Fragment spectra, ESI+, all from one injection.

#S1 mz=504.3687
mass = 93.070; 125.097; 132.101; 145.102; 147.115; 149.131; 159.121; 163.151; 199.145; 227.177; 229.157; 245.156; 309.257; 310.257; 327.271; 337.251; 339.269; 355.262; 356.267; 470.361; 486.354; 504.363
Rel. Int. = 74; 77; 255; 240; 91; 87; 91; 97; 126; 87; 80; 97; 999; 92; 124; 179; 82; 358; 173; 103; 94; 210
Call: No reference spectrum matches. Formula: undetermined. Low-mass fragments fit 145.102 C11H13+, 125.097 C8H13O+, 93.070 C7H9+. It comes off at 5.9 min.

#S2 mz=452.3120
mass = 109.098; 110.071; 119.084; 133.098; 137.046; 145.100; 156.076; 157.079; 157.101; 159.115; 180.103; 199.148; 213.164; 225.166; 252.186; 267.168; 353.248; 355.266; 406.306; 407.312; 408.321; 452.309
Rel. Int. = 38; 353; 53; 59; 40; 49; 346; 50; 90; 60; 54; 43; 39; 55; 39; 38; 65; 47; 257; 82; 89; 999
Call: Ion C24H42N3O5+, likely [M+H]+ of C24H41N3O5; structure open. (p = 0.78). It comes off at 4.5 min.
Assigned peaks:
  m/z 110.071 C5H8N3+
  m/z 156.076 C6H10N3O2+
  m/z 157.101 C12H13+
  m/z 199.148 C15H19+
  m/z 213.164 C16H21+
  m/z 406.306 C23H40N3O3+ loss of CH2O2
  m/z 408.321 C23H42N3O3+ loss of CO2
  m/z 452.309 C24H42N3O5+ (precursor)
Chance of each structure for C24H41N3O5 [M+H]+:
  O=C(O)CCCCCCCCCCCCCCCCC(=O)NC(Cc1cnc[nH]1)C(=O)O (in silico), p=12%
  none of these, p=88%

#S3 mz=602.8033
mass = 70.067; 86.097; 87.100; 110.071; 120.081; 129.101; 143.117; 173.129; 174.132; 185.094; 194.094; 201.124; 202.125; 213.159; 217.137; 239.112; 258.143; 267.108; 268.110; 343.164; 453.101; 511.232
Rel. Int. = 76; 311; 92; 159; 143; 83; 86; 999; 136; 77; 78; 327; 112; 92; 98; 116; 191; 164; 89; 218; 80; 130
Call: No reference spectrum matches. Formula: undetermined. Low-mass fragments fit 120.081 C8H10N+, 110.071 C5H8N3+, 86.097 C5H12N+. It comes off at 3.8 min.

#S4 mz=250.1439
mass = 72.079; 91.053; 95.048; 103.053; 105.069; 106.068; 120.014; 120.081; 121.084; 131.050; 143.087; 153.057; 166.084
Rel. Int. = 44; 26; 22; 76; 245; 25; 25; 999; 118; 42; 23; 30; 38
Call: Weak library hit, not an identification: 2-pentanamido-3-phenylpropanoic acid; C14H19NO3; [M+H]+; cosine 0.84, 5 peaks. Candidate ion formulas, none certain: C14H20NO3+ (32% of fragment height). Low-mass fragments fit 120.081 C8H10N+. It comes off at 4.3 min.

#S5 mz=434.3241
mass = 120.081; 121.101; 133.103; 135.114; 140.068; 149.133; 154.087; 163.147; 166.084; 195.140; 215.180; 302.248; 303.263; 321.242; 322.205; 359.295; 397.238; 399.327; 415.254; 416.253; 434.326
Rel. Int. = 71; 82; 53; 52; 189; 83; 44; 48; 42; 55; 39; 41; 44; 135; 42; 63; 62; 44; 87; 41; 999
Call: Tentatively the lipid FA 18:1;O amide of leucine (C24H45NO4, [M+Na]+). Another ion of the same compound would help confirm this. (p = 0.52). It comes off at 6.9 min.
Assigned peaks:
  m/z 120.081 C8H10N+
  m/z 121.101 C9H13+
  m/z 140.068 C5H11NNaO2+
  m/z 149.133 C11H17+
  m/z 154.087 C8H12NO2+
  m/z 166.084 C7H13NNaO2+
  m/z 321.242 C20H33O3+
  m/z 359.295 C24H39O2+ loss of H6NNaO2
  m/z 434.326 C24H45NNaO4+ (precursor)

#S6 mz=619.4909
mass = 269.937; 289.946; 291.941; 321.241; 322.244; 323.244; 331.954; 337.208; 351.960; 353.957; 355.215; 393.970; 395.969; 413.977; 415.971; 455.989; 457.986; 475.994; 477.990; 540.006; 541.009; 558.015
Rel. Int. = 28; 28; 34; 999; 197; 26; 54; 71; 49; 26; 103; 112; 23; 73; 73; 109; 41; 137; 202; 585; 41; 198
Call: Composition C36H68NaO6+; not identified further. Much of the strong signal is not assigned to this ion. It comes off at 6.8 min.

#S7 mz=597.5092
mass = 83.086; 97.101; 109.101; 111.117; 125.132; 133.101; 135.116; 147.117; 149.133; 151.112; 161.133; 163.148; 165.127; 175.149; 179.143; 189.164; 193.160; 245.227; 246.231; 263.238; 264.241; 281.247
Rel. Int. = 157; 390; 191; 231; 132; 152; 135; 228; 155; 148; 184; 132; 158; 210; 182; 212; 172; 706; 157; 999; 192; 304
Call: Composition C36H69O6+; not identified further. Likely class: Fatty Acyls. (p = 0.99). It comes off at 6.8 min.
Assigned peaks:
  m/z 83.086 C6H11+
  m/z 97.101 C7H13+
  m/z 109.101 C8H13+
  m/z 111.117 C8H15+
  m/z 125.132 C9H17+
  m/z 133.101 C10H13+
  m/z 135.116 C10H15+
  m/z 147.117 C11H15+
  m/z 149.133 C11H17+
  m/z 151.112 C10H15O+
  m/z 161.133 C12H17+
  m/z 163.148 C12H19+
  m/z 165.127 C11H17O+
  m/z 175.149 C13H19+
  m/z 179.143 C12H19O+
  m/z 189.164 C14H21+
  m/z 245.227 C18H29+
  m/z 281.247 C18H33O2+

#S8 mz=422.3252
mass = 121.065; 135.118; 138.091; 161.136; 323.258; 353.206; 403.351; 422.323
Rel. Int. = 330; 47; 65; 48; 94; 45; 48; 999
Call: Ion C23H45NNaO4+, likely [M+Na]+ of C23H45NO4; structure open. Likely class: Carboxylic acids and derivatives. Another ion of the same compound would help confirm this. (p = 0.90). It comes off at 7.0 min.
Assigned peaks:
  m/z 121.065 C8H9O+
  m/z 138.091 C8H12NO+
  m/z 323.258 C20H35O3+ loss of C3H10NNaO
  m/z 422.323 C23H45NNaO4+ (precursor)

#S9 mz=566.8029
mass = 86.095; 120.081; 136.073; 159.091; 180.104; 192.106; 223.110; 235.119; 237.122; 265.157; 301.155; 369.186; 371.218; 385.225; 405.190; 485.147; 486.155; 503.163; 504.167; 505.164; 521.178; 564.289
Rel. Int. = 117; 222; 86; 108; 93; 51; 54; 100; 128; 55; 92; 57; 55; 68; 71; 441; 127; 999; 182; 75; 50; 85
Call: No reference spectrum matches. Formula: undetermined. Low-mass fragments fit 159.091 C10H11N2+, 120.081 C8H10N+. It comes off at 3.7 min.

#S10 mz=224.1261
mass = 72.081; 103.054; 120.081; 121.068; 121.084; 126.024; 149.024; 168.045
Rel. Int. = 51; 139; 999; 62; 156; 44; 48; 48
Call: Ion C10H19NNaO3+, likely [M+Na]+ of C10H19NO3; structure open. Likely class: Carboxylic acids and derivatives. Another ion of the same compound would help confirm this. (p = 0.89). It comes off at 3.6 min.
Assigned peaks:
  m/z 72.081 C4H10N+
  m/z 103.054 C8H7+
  m/z 120.081 C8H10N+

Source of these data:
Sample origin: Acinonyx jubatus
Mass spectrometer: maXis
Study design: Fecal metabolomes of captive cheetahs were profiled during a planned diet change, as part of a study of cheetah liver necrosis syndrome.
Extract: 50% methanol
Treatment: diet transition phase 3
Material: feces
Method: C18 UHPLC, maXis Q-TOF, positive mode
Dataset: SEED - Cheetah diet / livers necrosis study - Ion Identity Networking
